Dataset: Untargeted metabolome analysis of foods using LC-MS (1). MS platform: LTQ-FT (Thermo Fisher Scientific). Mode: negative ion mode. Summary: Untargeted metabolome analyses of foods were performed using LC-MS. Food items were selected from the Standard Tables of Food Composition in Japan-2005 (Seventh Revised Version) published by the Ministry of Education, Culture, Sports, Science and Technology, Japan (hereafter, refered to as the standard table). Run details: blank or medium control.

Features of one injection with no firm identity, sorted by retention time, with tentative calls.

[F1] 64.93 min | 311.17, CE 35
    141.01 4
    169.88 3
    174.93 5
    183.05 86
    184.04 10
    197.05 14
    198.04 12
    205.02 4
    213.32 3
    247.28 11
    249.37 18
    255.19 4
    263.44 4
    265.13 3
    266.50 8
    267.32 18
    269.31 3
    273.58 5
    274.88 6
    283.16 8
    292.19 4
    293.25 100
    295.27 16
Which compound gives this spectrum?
Tentative composition C17H27O3S-. The call may need more than this one scan.

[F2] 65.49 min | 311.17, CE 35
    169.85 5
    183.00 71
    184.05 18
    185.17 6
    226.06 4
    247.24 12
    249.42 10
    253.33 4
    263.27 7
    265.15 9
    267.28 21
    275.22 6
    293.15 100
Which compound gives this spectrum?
Tentative composition C17H27O3S-. The call may need more than this one scan.

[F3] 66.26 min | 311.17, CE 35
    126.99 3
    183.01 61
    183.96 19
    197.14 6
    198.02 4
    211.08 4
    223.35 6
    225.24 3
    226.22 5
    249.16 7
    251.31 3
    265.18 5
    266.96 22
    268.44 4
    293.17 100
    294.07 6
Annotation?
Tentative composition C17H27O3S-. The call may need more than this one scan.
